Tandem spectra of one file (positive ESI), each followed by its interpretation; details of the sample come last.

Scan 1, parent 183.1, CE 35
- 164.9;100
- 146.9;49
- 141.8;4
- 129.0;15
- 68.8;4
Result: Ion formula probably C6H15O6+. The call may need more than this one scan. Retention time: 41.4 min.

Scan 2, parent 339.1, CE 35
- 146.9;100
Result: Ion formula probably C16H19O8+. The call may need more than this one scan. Retention time: 41.6 min.

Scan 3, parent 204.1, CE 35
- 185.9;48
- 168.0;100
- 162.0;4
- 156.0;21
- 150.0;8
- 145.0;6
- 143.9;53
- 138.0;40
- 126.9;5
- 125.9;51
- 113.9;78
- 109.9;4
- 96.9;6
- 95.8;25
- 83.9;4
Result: Ion formula probably C8H14NO5+. The call may need more than this one scan. Retention time: 41.9 min.

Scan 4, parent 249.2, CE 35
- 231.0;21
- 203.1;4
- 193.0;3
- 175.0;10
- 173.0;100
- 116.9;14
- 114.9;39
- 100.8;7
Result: Ion formula probably C13H29O4+. The call may need more than this one scan. Retention time: 42.0 min.

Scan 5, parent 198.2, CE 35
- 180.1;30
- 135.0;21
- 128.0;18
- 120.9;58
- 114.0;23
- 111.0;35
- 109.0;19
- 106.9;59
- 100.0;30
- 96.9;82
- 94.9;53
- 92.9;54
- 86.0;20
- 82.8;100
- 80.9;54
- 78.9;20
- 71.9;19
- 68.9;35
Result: Ion formula probably C12H24NO+. The call may need more than this one scan. Retention time: 42.1 min.

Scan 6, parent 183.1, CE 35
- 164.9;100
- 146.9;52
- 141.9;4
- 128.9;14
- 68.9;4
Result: Ion formula probably C6H15O6+. The call may need more than this one scan. Retention time: 42.4 min.

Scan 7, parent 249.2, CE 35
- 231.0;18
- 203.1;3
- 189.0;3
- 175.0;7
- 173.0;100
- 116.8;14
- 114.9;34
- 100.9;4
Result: Ion formula probably C13H29O4+. The call may need more than this one scan. Retention time: 42.5 min.

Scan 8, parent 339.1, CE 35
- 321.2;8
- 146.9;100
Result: Ion formula probably C16H19O8+. The call may need more than this one scan. Retention time: 42.6 min.

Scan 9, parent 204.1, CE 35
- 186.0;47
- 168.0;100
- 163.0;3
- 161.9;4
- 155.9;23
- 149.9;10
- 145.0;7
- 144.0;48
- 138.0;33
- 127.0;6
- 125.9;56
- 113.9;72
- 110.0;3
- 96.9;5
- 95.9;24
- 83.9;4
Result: Ion formula probably C8H14NO5+. The call may need more than this one scan. Retention time: 42.6 min.

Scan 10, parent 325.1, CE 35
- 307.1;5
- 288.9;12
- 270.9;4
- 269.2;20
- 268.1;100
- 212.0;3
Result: Ion formula probably C12H21O10+. The call may need more than this one scan. Retention time: 42.8 min.

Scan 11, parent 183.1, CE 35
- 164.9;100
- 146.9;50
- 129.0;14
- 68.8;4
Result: Ion formula probably C6H15O6+. The call may need more than this one scan. Retention time: 43.0 min.

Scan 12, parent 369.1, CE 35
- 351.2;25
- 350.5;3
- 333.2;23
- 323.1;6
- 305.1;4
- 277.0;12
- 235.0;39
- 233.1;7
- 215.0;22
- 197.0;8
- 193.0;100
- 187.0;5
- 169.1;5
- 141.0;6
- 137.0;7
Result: Ion formula probably C17H21O9+. The call may need more than this one scan. Retention time: 43.0 min.

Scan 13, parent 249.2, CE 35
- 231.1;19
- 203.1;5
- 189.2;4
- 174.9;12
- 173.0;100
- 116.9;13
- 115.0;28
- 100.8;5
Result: Ion formula probably C13H29O4+. The call may need more than this one scan. Retention time: 43.0 min.

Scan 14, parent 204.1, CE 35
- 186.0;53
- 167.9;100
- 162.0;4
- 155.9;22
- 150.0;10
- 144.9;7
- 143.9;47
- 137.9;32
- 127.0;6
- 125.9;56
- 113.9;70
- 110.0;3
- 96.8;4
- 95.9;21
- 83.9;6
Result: Ion formula probably C8H14NO5+. The call may need more than this one scan. Retention time: 43.0 min.

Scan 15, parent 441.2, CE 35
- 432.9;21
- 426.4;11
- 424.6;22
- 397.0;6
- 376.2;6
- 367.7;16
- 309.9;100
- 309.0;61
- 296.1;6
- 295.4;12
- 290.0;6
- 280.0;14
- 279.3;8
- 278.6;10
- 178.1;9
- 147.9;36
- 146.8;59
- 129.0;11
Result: Ion formula probably C20H33N4O7+. The call may need more than this one scan. Retention time: 43.2 min.

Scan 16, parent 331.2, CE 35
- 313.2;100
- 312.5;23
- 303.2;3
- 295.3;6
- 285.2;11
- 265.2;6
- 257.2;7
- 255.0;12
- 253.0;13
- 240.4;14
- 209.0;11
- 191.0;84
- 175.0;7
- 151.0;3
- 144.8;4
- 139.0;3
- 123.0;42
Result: Ion formula probably C19H23O5+. The call may need more than this one scan. Retention time: 43.4 min.

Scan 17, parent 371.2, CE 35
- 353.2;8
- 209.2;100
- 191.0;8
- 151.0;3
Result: Ion formula probably C19H31O7+. The call may need more than this one scan. Retention time: 43.6 min.

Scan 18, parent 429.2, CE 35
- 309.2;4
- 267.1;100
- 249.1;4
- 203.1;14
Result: Ion formula probably C18H30NaO10+. The call may need more than this one scan. Retention time: 43.8 min.

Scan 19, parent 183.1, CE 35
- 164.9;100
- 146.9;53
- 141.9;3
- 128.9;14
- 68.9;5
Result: Ion formula probably C6H15O6+. The call may need more than this one scan. Retention time: 43.9 min.

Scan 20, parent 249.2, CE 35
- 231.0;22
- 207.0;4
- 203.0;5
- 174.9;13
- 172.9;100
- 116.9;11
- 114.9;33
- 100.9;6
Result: Ion formula probably C13H29O4+. The call may need more than this one scan. Retention time: 44.2 min.

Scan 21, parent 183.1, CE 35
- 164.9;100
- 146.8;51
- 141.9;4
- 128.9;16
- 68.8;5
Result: Ion formula probably C6H15O6+. The call may need more than this one scan. Retention time: 44.5 min.

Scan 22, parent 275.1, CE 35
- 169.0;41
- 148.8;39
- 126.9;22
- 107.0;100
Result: Ion formula probably C15H15O5+. The call may need more than this one scan. Retention time: 44.9 min.

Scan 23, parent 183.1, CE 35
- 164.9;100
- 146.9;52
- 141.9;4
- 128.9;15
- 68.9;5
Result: Ion formula probably C6H15O6+. The call may need more than this one scan. Retention time: 45.1 min.

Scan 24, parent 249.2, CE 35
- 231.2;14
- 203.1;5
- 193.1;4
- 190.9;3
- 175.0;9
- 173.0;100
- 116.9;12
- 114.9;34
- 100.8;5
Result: Ion formula probably C13H29O4+. The call may need more than this one scan. Retention time: 45.2 min.

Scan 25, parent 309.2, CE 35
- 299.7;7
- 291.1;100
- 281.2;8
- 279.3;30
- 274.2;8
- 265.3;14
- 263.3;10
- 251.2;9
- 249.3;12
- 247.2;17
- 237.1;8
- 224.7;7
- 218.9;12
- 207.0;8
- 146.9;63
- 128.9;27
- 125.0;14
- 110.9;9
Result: Ion formula probably C14H29O7+. The call may need more than this one scan. Retention time: 45.3 min.

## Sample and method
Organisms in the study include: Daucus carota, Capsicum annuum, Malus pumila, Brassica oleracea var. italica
Mass spectrometer: LTQ-FT (Thermo Fisher Scientific)
Sample metadata: organism: Malus pumila; tissue: fruit; isolate: KDRI2022_SE62_KP001
Title: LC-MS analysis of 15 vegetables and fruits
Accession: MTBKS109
